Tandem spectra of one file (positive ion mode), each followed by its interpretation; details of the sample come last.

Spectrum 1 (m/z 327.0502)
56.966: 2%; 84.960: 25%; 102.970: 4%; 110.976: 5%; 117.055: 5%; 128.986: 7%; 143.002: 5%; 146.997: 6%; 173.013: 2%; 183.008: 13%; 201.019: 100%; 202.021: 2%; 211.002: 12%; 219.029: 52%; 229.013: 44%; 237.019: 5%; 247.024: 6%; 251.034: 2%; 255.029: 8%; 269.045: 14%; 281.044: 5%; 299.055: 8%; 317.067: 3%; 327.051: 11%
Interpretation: Reads as metal adduct ion. Retention 0.5 min.

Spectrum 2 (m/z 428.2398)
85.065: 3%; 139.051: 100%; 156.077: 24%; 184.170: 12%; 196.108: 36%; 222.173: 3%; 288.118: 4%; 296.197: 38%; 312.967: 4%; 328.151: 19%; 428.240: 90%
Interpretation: Mass differences fit C5H8O4 to 296.197. Retention 0.5 min.

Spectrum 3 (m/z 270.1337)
56.946: 2%; 86.060: 21% "C4H8NO+"; 113.060: 7% "C6H9O2+"; 123.856: 3%; 135.047: 4%; 140.071: 6% "C7H10NO2+"; 160.075: 29% "C10H10NO+"; 178.086: 8% "C10H12NO2+ loss of C3H8O3"; 185.080: 4% "C9H13O4+ loss of C4H7NO"; 192.102: 7% "C11H14NO2+ loss of C2H6O3"; 206.081: 8% "C11H12NO3+ loss of C2H8O2"; 220.097: 5% "C12H14NO3+ loss of CH6O2"; 238.108: 16% "C12H16NO4+ loss of CH4O"; 252.124: 25% "C13H18NO4+ loss of H2O"; 253.000: 3%; 270.134: 100% "C13H20NO5+ (precursor)"
Interpretation: Likely formula C13H19NO5 ([M+H]+, ion C13H20NO5+). Retention 0.7 min.

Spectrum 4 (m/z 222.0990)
50.897: 4%; 57.038: 5%; 63.975: 5%; 78.099: 6%; 147.855: 7%; 149.175: 7%; 176.981: 9%; 204.088: 100% "C9H10N5O+ loss of H2O"; 222.098: 28% "C9H12N5O2+ (precursor)"
Interpretation: Tentative composition C9H12N5O2+. Retention 0.7 min.

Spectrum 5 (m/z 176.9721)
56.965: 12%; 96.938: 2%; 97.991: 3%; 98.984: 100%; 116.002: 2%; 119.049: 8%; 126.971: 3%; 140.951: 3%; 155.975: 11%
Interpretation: Reads as inorganic or metal-containing ion. Retention 0.8 min.

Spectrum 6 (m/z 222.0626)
67.032: 3%; 178.123: 4%; 180.051: 59% "C6H6N5O2+ loss of C2H2O"; 181.035: 6% "C6H5N4O3+ loss of C2H3N"; 199.996: 6%; 208.047: 100% "C7H6N5O3+ loss of CH2"; 222.062: 89% "C8H8N5O3+ (precursor)"
Interpretation: [M+H]+ of C8H7N5O3; a weak lead is COC(=O)c1cnc2nc(N)[nH]c(=O)c2n1 or something close to it. Class: Pteridines and derivatives. Retention 0.8 min.
Structure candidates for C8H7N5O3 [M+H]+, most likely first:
COC(=O)c1cnc2nc(N)[nH]c(=O)c2n1 (33%)
not listed (67%)

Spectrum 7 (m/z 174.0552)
132.081: 3%; 146.060: 100% "C9H8NO+ loss of CO"; 147.064: 4%; 150.015: 9%; 151.938: 3%; 174.055: 50% "C10H8NO2+ (precursor)"
Interpretation: Likely 2-quinolinecarboxylic acid, O=C(O)c1ccc2ccccc2n1 (C10H7NO2, [M+H]+). Retention 1.2 min.
Structure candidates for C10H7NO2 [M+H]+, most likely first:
2-quinolinecarboxylic acid, O=C(O)c1ccc2ccccc2n1 (71%)
not listed (29%)

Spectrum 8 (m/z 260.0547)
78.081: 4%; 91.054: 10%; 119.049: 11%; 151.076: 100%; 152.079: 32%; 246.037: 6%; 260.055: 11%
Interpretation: No confident match or formula. Retention 1.4 min.

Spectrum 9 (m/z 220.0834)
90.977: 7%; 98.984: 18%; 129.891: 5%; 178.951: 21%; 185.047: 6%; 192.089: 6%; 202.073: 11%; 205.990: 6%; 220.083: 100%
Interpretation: Tentative composition C9H10N5O2+. This spectrum alone may not be enough to confirm it. Retention 1.8 min.

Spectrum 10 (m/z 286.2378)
62.061: 26% "C2H8NO+"; 70.967: 5%; 81.070: 7% "C6H9+"; 84.960: 5%; 102.091: 100% "C5H12NO+"; 123.117: 6% "C9H15+"; 191.818: 5%; 211.180: 6%; 240.910: 7%; 246.877: 5%; 286.237: 100% "C16H32NO3+ (precursor)"
Interpretation: Tentative composition C16H32NO3+. Retention 2.0 min.

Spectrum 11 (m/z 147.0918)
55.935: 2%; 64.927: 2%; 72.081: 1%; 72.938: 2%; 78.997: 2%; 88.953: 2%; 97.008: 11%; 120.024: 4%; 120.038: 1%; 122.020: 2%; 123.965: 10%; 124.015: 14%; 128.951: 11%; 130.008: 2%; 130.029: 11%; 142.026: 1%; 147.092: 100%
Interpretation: Tentative composition C9H11N2+. Another ion of the same compound would help confirm this. Retention 2.2 min.

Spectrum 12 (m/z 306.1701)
66.064: 4%; 85.896: 5%; 100.918: 5%; 119.049: 11% "C8H7O+"; 138.117: 5%; 151.076: 100% "C9H11O2+"; 169.040: 6%; 204.101: 8% "C12H14NO2+"; 222.265: 5%; 262.144: 21% "C15H20NO3+ loss of C2H4O"; 306.170: 9% "C17H24NO4+ (precursor)"
Interpretation: Tentative composition C17H24NO4+. Retention 2.4 min.
Structure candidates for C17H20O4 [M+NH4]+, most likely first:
4-[(3,4-dimethoxyphenyl)methyl]-1,2-dimethoxybenzene, COc1ccc(Cc2ccc(OC)c(OC)c2)cc1OC (12%)
not listed (88%)

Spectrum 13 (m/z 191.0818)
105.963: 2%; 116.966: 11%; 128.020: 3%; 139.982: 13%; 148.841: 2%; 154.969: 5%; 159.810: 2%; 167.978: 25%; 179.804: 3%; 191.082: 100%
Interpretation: Reads as inorganic or metal-containing ion. Retention 2.6 min.

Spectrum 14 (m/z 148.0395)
74.942: 1%; 78.997: 2%; 88.953: 3%; 89.940: 3%; 92.050: 10% "C6H6N+ loss of C2O2"; 97.007: 13%; 107.951: 6%; 115.085: 1%; 119.086: 1%; 120.024: 6%; 120.044: 31% "C7H6NO+ loss of CO"; 123.965: 2%; 124.015: 5%; 125.961: 2%; 130.008: 6%; 130.029: 18%; 130.966: 3%; 148.039: 100% "C8H6NO2+ (precursor)"
Interpretation: Likely formula C8H5NO2 ([M+H]+, ion C8H6NO2+). Retention 2.7 min.
Structure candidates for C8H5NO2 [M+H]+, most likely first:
Isatin, O=C1C(O)=Nc2ccccc21 (22%)
Phthalimide, O=C1N=C(O)c2ccccc21 (4%)
not listed (74%)

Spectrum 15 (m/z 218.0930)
71.073: 2%; 93.006: 2%; 118.066: 3%; 145.077: 9% "C9H9N2+ loss of C2H3NO2"; 172.953: 3%; 173.071: 100% "C10H9N2O+ loss of CH3NO"; 175.087: 5% "C10H11N2O+ loss of HNCO"; 188.786: 2%; 194.944: 9%; 218.093: 31% "C11H12N3O2+ (precursor)"
Interpretation: Tentative composition C11H12N3O2+. Retention 2.9 min.

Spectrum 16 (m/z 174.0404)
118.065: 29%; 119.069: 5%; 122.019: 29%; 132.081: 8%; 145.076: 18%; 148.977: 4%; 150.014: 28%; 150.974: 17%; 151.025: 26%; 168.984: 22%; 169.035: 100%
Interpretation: No confident match or formula. Retention 2.9 min.

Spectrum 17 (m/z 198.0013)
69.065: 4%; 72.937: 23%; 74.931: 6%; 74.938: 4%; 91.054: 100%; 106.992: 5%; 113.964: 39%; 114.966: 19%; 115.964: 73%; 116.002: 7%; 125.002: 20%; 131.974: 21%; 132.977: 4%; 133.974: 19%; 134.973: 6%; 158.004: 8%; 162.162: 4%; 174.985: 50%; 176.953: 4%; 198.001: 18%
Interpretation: Reads as inorganic or metal-containing ion. Retention 3.1 min.

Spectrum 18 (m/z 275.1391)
78.091: 2%; 84.960: 3%; 88.026: 2%; 91.054: 10% "C7H7+"; 95.049: 4% "C6H7O+"; 106.893: 2%; 119.049: 16% "C8H7O+"; 125.071: 62% "C6H9N2O+"; 151.076: 100% "C9H11O2+"; 210.951: 14%; 228.961: 3%; 275.140: 34% "C15H19N2O3+ (precursor)"
Interpretation: Likely formula C15H18N2O3 ([M+H]+, ion C15H19N2O3+). Retention 3.1 min.

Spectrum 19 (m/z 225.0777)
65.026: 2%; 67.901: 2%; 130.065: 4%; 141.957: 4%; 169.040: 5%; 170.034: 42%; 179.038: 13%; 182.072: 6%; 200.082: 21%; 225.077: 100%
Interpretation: The ion is C12H9N4O+. Another ion of the same compound would help confirm this. Retention 3.2 min.

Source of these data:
MS platform: Q Exactive
Run type: standard
Method: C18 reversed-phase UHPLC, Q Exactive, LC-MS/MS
Material: Sigma chemical standard mixture
Title: ONR - Primary - Standards
